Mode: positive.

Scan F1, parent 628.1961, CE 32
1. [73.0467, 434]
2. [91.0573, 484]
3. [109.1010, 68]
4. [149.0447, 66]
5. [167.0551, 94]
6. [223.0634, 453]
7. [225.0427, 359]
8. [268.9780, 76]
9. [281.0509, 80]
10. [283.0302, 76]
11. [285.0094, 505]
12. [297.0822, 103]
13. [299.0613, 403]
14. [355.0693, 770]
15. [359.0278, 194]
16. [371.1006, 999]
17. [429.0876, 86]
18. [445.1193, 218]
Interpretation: Reads as siloxane background ion. Estimated probability 0.95. It comes off at 404 s.

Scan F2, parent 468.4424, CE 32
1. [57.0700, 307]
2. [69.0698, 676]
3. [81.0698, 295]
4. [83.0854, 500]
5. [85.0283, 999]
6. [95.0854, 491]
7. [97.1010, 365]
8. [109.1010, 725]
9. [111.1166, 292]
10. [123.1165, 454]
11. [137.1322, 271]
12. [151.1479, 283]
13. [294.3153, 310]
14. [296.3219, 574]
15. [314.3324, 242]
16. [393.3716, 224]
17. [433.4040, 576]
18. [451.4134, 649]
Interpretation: The ion is C29H58NO3+. A better scan would help confirm this. Estimated probability 0.98. The spectrum may be mixed. It comes off at 404 s.
Peak assignments: 57.0700: C4H9+; 69.0698: C5H9+; 81.0698: C6H9+; 83.0854: C6H11+; 85.0283: C4H5O2+; 95.0854: C7H11+; 97.1010: C7H13+; 109.1010: C8H13+; 111.1166: C8H15+; 137.1322: C10H17+; 151.1479: C11H19+; 294.3153: C20H40N+; 393.3716: C26H49O2+ (loss of C3H9NO); 433.4040: C29H53O2+ (loss of H2O + NH3); 451.4134: C29H55O3+ (loss of NH3)

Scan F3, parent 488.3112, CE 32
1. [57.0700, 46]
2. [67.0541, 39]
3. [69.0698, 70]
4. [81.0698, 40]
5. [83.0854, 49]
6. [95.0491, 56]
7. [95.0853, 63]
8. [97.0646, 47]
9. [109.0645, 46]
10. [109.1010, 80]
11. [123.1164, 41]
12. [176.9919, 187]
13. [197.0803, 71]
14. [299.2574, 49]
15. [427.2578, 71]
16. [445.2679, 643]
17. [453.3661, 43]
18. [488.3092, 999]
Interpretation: Likely the lipid LPE O-18:1 (C23H48NO6P, [M+Na]+). This ion alone may not settle the call. Estimated probability 0.89. It comes off at 405 s.
Peak assignments: 57.0700: C4H9+; 67.0541: C5H7+; 69.0698: C5H9+; 81.0698: C6H9+; 83.0854: C6H11+; 95.0491: C6H7O+; 95.0853: C7H11+; 97.0646: C6H9O+; 109.0645: C7H9O+; 109.1010: C8H13+; 176.9919: C3H7NaO5P+; 299.2574: C18H35O3+; 427.2578: C21H41NaO5P+ (loss of C2H7NO); 445.2679: C21H43NaO6P+ (loss of C2H5N); 488.3092: C23H48NNaO6P+ (precursor)

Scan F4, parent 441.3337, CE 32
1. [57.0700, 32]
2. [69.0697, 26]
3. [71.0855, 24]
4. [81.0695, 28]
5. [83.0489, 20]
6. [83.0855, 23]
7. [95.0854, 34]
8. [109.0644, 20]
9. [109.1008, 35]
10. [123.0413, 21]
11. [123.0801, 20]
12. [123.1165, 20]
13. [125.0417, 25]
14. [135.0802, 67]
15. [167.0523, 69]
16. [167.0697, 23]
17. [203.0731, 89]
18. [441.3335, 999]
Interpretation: Ion C27H46NaO3+, likely [M+Na]+ of C27H46O3; structure open. Likely class: Steroids and steroid derivatives. This ion alone may not settle the call. Estimated probability 0.80. The spectrum may be mixed. It comes off at 405 s.
Peak assignments: 57.0700: C4H9+; 69.0697: C5H9+; 71.0855: C5H11+; 81.0695: C6H9+; 83.0489: C5H7O+; 83.0855: C6H11+; 95.0854: C7H11+; 109.0644: C7H9O+; 109.1008: C8H13+; 123.0413: C5H8NaO2+; 135.0802: C9H11O+; 167.0697: C9H11O3+; 441.3335: C27H46NaO3+ (precursor)

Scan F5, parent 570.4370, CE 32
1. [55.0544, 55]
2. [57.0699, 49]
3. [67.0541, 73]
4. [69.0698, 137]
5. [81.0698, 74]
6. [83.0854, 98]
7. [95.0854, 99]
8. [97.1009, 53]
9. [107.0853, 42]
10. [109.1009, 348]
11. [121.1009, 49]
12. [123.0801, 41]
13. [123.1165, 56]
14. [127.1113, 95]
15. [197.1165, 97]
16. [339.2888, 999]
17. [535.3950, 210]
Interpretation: Best ion formula, uncertain: C32H60NO7+. It comes off at 406 s.
Peak assignments: 55.0544: C4H7+; 57.0699: C4H9+; 67.0541: C5H7+; 69.0698: C5H9+; 81.0698: C6H9+; 83.0854: C6H11+; 95.0854: C7H11+; 97.1009: C7H13+; 107.0853: C8H11+; 109.1009: C8H13+; 127.1113: C8H15O+; 197.1165: C11H17O3+; 339.2888: C21H39O3+; 535.3950: C32H55O6+ (loss of H2O + NH3)

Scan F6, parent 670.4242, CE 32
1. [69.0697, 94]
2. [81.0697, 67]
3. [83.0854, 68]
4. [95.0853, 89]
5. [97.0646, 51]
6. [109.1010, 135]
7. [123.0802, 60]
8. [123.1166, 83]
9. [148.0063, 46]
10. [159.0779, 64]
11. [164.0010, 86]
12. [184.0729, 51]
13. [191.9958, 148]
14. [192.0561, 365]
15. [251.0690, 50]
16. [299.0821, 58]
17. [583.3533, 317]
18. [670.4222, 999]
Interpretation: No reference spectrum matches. Formula: undetermined. By mass alone: 109.1010 C8H13+, 95.0853 C7H11+, 83.0854 C6H11+, 81.0697 C6H9+, 69.0697 C5H9+. It comes off at 407 s.

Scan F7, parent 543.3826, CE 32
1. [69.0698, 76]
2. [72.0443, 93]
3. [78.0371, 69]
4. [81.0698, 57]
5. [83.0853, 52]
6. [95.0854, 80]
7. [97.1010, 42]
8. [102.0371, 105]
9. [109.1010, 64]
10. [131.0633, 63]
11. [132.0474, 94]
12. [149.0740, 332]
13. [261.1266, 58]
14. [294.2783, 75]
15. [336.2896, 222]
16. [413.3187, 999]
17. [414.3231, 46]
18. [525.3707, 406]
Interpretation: Ion C29H55N2O5S+, likely [M+H]+ of C29H54N2O5S; structure open. Likely class: Fatty Acyls. A better scan would help confirm this. Estimated probability 0.89. It comes off at 407 s.
Peak assignments: 69.0698: C5H9+; 72.0443: C3H6NO+; 78.0371: C2H8NS+; 81.0698: C6H9+; 83.0853: C6H11+; 95.0854: C7H11+; 97.1010: C7H13+; 102.0371: C4H8NS+; 109.1010: C8H13+; 131.0633: C5H11N2S+; 132.0474: C5H10NOS+; 149.0740: C5H13N2OS+; 294.2783: C19H36NO+; 336.2896: C21H38NO2+; 413.3187: C23H45N2O2S+; 525.3707: C29H53N2O4S+ (loss of H2O)
Ranked candidates for C29H54N2O5S [M+H]+: CCCCCCCCC=CCCCCCCCC(=O)SCCNC(=O)CCNC(=O)C(O)C(C)(C)CO (in silico) 0.14; other 0.86

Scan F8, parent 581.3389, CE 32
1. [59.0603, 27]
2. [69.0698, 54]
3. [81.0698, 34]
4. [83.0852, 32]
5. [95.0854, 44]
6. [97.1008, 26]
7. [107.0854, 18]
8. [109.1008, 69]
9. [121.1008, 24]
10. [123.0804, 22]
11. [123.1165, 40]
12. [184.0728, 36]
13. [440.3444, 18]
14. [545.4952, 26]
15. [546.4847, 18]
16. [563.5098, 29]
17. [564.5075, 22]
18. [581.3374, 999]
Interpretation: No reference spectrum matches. Formula: undetermined. By mass alone: 109.1008 C8H13+, 107.0854 C8H11+, 97.1008 C7H13+, 95.0854 C7H11+, 83.0852 C6H11+, 81.0698 C6H9+, 69.0698 C5H9+, 59.0603 C2H7N2+. It comes off at 409 s.

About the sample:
Species: Mus musculus
Instrument: Thermo Q Exactive HF hybrid Orbitrap
Sample: material: liver; medium: standard chow diet
Study: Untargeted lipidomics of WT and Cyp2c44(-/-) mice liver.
